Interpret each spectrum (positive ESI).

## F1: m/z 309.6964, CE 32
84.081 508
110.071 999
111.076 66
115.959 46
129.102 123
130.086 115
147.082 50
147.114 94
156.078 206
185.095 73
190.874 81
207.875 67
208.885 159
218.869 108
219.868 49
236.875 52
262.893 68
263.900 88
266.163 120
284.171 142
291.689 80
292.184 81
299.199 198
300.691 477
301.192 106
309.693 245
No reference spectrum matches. No confident formula. Low-mass fragments fit 84.081 C5H10N+. Commonly read as 84.081 (lysine or pipecolate immonium), though other structures fit. tR 7.9 min.

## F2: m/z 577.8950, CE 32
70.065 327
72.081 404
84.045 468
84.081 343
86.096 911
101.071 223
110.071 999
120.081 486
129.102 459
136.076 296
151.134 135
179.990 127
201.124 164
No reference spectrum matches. No confident formula. Low-mass fragments fit 136.076 C8H10NO+, 120.081 C8H10N+, 110.071 C5H8N3+, 101.071 C4H9N2O+, 86.096 C5H12N+, 84.081 C5H10N+, 84.045 C4H6NO+, 72.081 C4H10N+, 70.065 C4H8N+. Commonly read as 136.076 (tyrosine immonium), 120.081 (phenylalanine immonium), 110.071 (histidine immonium), though other structures fit. tR 8.0 min.

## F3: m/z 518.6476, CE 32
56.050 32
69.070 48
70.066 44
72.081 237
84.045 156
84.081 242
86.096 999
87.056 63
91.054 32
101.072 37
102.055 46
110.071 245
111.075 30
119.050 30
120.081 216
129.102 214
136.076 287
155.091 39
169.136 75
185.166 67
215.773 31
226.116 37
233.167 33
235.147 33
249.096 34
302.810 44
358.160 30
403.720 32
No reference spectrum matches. No confident formula. Low-mass fragments fit 136.076 C8H10NO+, 129.102 C6H13N2O+, 120.081 C8H10N+, 110.071 C5H8N3+, 87.056 C3H7N2O+, 86.096 C5H12N+, 84.081 C5H10N+, 72.081 C4H10N+. Commonly read as 136.076 (tyrosine immonium), 120.081 (phenylalanine immonium), 110.071 (histidine immonium), though other structures fit. The spectrum may be mixed. tR 8.0 min.

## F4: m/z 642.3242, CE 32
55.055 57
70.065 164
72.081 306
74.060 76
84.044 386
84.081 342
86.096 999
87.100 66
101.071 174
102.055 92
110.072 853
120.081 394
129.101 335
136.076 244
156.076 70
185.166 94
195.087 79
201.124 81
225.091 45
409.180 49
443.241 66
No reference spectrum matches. No confident formula. Low-mass fragments fit 136.076 C8H10NO+, 120.081 C8H10N+, 110.072 C5H8N3+, 102.055 C4H8NO2+, 101.071 C4H9N2O+, 86.096 C5H12N+, 84.081 C5H10N+, 84.044 C4H6NO+, 74.060 C3H8NO+, 72.081 C4H10N+, 70.065 C4H8N+, 55.055 C4H7+. Commonly read as 136.076 (tyrosine immonium), 120.081 (phenylalanine immonium), 110.072 (histidine immonium), though other structures fit. The spectrum may be mixed. tR 8.0 min.

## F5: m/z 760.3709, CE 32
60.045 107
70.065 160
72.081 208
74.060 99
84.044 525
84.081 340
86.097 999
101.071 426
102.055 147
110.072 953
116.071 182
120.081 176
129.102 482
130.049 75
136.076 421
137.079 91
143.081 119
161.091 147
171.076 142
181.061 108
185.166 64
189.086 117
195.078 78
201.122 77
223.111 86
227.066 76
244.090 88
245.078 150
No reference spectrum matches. No confident formula. Low-mass fragments fit 171.076 C7H11N2O3+, 143.081 C6H11N2O2+, 136.076 C8H10NO+, 120.081 C8H10N+, 116.071 C5H10NO2+, 110.072 C5H8N3+, 102.055 C4H8NO2+, 101.071 C4H9N2O+, 86.097 C5H12N+, 84.081 C5H10N+, 84.044 C4H6NO+, 74.060 C3H8NO+, 72.081 C4H10N+, 70.065 C4H8N+, 60.045 C2H6NO+. Commonly read as 136.076 (tyrosine immonium), 120.081 (phenylalanine immonium), 110.072 (histidine immonium), though other structures fit. tR 8.0 min.

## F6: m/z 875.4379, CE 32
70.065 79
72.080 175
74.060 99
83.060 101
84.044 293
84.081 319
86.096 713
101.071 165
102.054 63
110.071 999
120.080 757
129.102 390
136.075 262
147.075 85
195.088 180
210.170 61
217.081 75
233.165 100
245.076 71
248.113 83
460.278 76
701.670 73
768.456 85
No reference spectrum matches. No confident formula. Low-mass fragments fit 129.102 C6H13N2O+, 120.080 C8H10N+, 110.071 C5H8N3+, 101.071 C4H9N2O+, 86.096 C5H12N+, 84.081 C5H10N+, 84.044 C4H6NO+, 83.060 C4H7N2+, 74.060 C3H8NO+, 72.080 C4H10N+, 70.065 C4H8N+. Commonly read as 120.080 (phenylalanine immonium), 110.071 (histidine immonium), 86.096 (leucine or isoleucine immonium), though other structures fit. tR 8.0 min.

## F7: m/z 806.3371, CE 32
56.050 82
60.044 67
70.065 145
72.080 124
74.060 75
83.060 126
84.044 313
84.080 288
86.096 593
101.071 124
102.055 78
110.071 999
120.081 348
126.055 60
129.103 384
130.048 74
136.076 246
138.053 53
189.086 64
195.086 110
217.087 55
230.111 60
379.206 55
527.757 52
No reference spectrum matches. No confident formula. Low-mass fragments fit 136.076 C8H10NO+, 129.103 C6H13N2O+, 126.055 C6H8NO2+, 120.081 C8H10N+, 110.071 C5H8N3+, 102.055 C4H8NO2+, 101.071 C4H9N2O+, 86.096 C5H12N+, 84.080 C5H10N+, 84.044 C4H6NO+, 83.060 C4H7N2+, 74.060 C3H8NO+, 72.080 C4H10N+, 70.065 C4H8N+, 60.044 C2H6NO+, 56.050 C3H6N+. Commonly read as 136.076 (tyrosine immonium), 120.081 (phenylalanine immonium), 110.071 (histidine immonium), though other structures fit. tR 8.0 min.

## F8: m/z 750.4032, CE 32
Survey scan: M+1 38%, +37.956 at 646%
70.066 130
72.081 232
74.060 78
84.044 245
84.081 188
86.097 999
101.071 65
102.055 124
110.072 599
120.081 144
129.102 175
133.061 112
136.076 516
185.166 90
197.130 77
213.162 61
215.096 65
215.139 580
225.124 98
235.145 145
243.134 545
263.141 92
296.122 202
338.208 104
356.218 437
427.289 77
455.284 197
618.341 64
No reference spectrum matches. Candidate ion formulas, none certain: C34H60N3O15+, score 0.11. Low-mass fragments fit 136.076 C8H10NO+, 129.102 C6H13N2O+, 120.081 C8H10N+, 110.072 C5H8N3+, 102.055 C4H8NO2+, 101.071 C4H9N2O+, 86.097 C5H12N+, 84.081 C5H10N+, 84.044 C4H6NO+, 74.060 C3H8NO+, 72.081 C4H10N+, 70.066 C4H8N+. Commonly read as 136.076 (tyrosine immonium), 110.072 (histidine immonium), 86.097 (leucine or isoleucine immonium), though other structures fit. tR 8.0 min.

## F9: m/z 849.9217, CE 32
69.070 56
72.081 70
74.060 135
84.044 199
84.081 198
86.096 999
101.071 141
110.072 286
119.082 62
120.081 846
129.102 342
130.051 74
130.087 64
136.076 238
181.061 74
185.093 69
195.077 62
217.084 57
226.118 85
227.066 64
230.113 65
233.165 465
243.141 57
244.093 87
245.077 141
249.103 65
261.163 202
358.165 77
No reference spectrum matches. No confident formula. Low-mass fragments fit 136.076 C8H10NO+, 130.087 C6H12NO2+, 129.102 C6H13N2O+, 120.081 C8H10N+, 119.082 C4H11N2O2+, 110.072 C5H8N3+, 101.071 C4H9N2O+, 86.096 C5H12N+, 84.081 C5H10N+, 84.044 C4H6NO+, 74.060 C3H8NO+, 72.081 C4H10N+, 69.070 C5H9+. Commonly read as 136.076 (tyrosine immonium), 120.081 (phenylalanine immonium), 110.072 (histidine immonium), though other structures fit. The spectrum may be mixed. tR 8.0 min.

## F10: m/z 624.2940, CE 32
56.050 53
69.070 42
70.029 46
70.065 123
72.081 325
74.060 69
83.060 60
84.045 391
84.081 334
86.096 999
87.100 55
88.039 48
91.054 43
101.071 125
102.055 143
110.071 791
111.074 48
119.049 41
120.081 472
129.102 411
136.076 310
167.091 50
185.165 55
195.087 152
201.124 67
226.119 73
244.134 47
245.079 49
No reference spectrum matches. No confident formula. Low-mass fragments fit 136.076 C8H10NO+, 129.102 C6H13N2O+, 120.081 C8H10N+, 110.071 C5H8N3+, 102.055 C4H8NO2+, 101.071 C4H9N2O+, 86.096 C5H12N+, 84.081 C5H10N+, 84.045 C4H6NO+, 83.060 C4H7N2+, 74.060 C3H8NO+, 72.081 C4H10N+, 70.065 C4H8N+, 56.050 C3H6N+. Commonly read as 136.076 (tyrosine immonium), 120.081 (phenylalanine immonium), 110.071 (histidine immonium), though other structures fit. The spectrum may be mixed. tR 8.0 min.

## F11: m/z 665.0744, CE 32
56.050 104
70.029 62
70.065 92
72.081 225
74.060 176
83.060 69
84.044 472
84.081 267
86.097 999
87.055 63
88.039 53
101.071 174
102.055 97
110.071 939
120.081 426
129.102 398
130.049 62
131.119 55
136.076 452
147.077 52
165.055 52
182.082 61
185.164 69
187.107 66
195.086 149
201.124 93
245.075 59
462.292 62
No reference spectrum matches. No confident formula. Low-mass fragments fit 147.077 C5H11N2O3+, 136.076 C8H10NO+, 129.102 C6H13N2O+, 120.081 C8H10N+, 110.071 C5H8N3+, 102.055 C4H8NO2+, 101.071 C4H9N2O+, 88.039 C3H6NO2+, 87.055 C3H7N2O+, 86.097 C5H12N+, 84.081 C5H10N+, 84.044 C4H6NO+, 83.060 C4H7N2+, 74.060 C3H8NO+, 72.081 C4H10N+, 70.065 C4H8N+, 70.029 C3H4NO+, 56.050 C3H6N+. Commonly read as 136.076 (tyrosine immonium), 120.081 (phenylalanine immonium), 110.071 (histidine immonium), though other structures fit. The spectrum may be mixed. tR 8.0 min.

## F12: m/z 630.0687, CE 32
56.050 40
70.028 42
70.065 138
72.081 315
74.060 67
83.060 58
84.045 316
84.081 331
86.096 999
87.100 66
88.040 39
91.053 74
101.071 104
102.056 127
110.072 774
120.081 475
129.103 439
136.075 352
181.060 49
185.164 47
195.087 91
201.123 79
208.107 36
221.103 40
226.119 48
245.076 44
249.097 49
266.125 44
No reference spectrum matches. No confident formula. Low-mass fragments fit 136.075 C8H10NO+, 129.103 C6H13N2O+, 120.081 C8H10N+, 110.072 C5H8N3+, 101.071 C4H9N2O+, 86.096 C5H12N+, 84.081 C5H10N+, 84.045 C4H6NO+, 83.060 C4H7N2+, 74.060 C3H8NO+, 72.081 C4H10N+, 70.065 C4H8N+. Commonly read as 136.075 (tyrosine immonium), 120.081 (phenylalanine immonium), 110.072 (histidine immonium), though other structures fit. The spectrum may be mixed. tR 8.0 min.

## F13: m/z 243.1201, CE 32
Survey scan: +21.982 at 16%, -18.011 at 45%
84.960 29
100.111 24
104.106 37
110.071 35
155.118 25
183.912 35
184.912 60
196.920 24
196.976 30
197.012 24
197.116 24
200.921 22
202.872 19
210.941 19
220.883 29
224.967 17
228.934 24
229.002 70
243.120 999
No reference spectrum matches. No confident formula. Precursor loses CH2O2 to 197.116. Low-mass fragments fit 110.071 C5H8N3+. Commonly read as 110.071 (histidine immonium), though other structures fit. tR 8.0 min.

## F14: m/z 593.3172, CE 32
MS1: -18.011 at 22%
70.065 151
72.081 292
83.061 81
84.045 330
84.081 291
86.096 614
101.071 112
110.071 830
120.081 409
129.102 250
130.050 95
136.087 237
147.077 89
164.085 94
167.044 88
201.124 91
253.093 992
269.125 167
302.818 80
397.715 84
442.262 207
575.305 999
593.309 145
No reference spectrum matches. No confident formula. Low-mass fragments fit 147.077 C5H11N2O3+, 136.087 C7H10N3+, 130.050 C5H8NO3+, 129.102 C6H13N2O+, 120.081 C8H10N+, 110.071 C5H8N3+, 101.071 C4H9N2O+, 86.096 C5H12N+, 84.081 C5H10N+, 84.045 C4H6NO+, 72.081 C4H10N+, 70.065 C4H8N+. Commonly read as 120.081 (phenylalanine immonium), 110.071 (histidine immonium), 86.096 (leucine or isoleucine immonium), though other structures fit. tR 8.0 min.

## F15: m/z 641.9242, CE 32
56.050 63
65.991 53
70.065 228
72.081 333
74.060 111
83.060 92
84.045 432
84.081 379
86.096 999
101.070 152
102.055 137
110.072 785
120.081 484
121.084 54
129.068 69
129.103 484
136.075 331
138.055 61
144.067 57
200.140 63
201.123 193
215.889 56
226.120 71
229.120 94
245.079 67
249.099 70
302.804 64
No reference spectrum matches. No confident formula. Low-mass fragments fit 138.055 C7H8NO2+, 129.103 C6H13N2O+, 120.081 C8H10N+, 110.072 C5H8N3+, 102.055 C4H8NO2+, 101.070 C4H9N2O+, 86.096 C5H12N+, 84.081 C5H10N+, 84.045 C4H6NO+, 83.060 C4H7N2+, 74.060 C3H8NO+, 72.081 C4H10N+, 70.065 C4H8N+, 56.050 C3H6N+. Commonly read as 120.081 (phenylalanine immonium), 110.072 (histidine immonium), 86.096 (leucine or isoleucine immonium), though other structures fit. The spectrum may be mixed. tR 8.0 min.

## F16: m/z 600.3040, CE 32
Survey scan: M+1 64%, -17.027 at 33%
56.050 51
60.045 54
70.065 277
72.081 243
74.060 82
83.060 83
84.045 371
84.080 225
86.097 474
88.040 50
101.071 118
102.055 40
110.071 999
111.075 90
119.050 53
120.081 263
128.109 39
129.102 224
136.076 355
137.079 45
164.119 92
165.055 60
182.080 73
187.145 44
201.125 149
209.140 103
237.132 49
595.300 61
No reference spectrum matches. Candidate ion formulas, none certain: C33H43N3NaO6+, score 0.08. Low-mass fragments fit 136.076 C8H10NO+, 120.081 C8H10N+, 110.071 C5H8N3+, 101.071 C4H9N2O+, 86.097 C5H12N+, 84.080 C5H10N+, 84.045 C4H6NO+, 83.060 C4H7N2+, 74.060 C3H8NO+, 72.081 C4H10N+, 70.065 C4H8N+, 56.050 C3H6N+. Commonly read as 136.076 (tyrosine immonium), 120.081 (phenylalanine immonium), 110.071 (histidine immonium), though other structures fit. tR 8.0 min.

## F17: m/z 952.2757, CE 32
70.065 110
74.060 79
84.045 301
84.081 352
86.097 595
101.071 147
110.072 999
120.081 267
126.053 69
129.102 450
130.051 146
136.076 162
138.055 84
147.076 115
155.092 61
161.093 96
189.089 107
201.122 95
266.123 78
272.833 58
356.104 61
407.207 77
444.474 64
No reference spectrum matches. No confident formula. Low-mass fragments fit 161.093 C6H13N2O3+, 155.092 C6H11N4O+, 138.055 C7H8NO2+, 136.076 C8H10NO+, 129.102 C6H13N2O+, 120.081 C8H10N+, 110.072 C5H8N3+, 101.071 C4H9N2O+, 86.097 C5H12N+, 84.081 C5H10N+, 84.045 C4H6NO+, 74.060 C3H8NO+, 70.065 C4H8N+. Commonly read as 136.076 (tyrosine immonium), 120.081 (phenylalanine immonium), 110.072 (histidine immonium), though other structures fit. tR 8.0 min.

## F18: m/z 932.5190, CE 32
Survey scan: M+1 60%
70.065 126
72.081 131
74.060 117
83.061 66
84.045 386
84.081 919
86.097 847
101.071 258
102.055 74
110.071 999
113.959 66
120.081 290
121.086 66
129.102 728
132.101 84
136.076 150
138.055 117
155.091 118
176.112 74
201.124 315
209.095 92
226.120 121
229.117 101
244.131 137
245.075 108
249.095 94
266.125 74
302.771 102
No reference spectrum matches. No confident formula. Low-mass fragments fit 138.055 C7H8NO2+, 136.076 C8H10NO+, 129.102 C6H13N2O+, 120.081 C8H10N+, 110.071 C5H8N3+, 102.055 C4H8NO2+, 101.071 C4H9N2O+, 86.097 C5H12N+, 84.081 C5H10N+, 84.045 C4H6NO+, 83.061 C4H7N2+, 74.060 C3H8NO+, 72.081 C4H10N+, 70.065 C4H8N+. Commonly read as 136.076 (tyrosine immonium), 120.081 (phenylalanine immonium), 110.071 (histidine immonium), though other structures fit. tR 8.0 min.

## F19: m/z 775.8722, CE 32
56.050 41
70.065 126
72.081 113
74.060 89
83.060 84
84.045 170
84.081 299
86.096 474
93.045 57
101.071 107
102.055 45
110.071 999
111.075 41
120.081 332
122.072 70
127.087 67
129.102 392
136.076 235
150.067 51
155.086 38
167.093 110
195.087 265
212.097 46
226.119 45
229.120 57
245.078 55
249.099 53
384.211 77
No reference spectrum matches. No confident formula. Low-mass fragments fit 167.093 C7H11N4O+, 136.076 C8H10NO+, 129.102 C6H13N2O+, 127.087 C6H11N2O+, 120.081 C8H10N+, 110.071 C5H8N3+, 101.071 C4H9N2O+, 93.045 C5H5N2+, 86.096 C5H12N+, 84.081 C5H10N+, 84.045 C4H6NO+, 83.060 C4H7N2+, 74.060 C3H8NO+, 72.081 C4H10N+, 70.065 C4H8N+. Commonly read as 136.076 (tyrosine immonium), 120.081 (phenylalanine immonium), 110.071 (histidine immonium), though other structures fit. The spectrum may be mixed. tR 8.0 min.

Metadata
Species: Homo sapiens
Mass spectrometer: Thermo Q Exactive HF-X Orbitrap
Study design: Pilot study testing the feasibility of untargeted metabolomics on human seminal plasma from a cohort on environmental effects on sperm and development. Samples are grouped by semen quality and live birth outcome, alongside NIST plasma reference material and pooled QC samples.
Clinical group: low semen quality
Birth outcome: Live birth
Material: seminal plasma
Sample: seminal quality: LSQ
Data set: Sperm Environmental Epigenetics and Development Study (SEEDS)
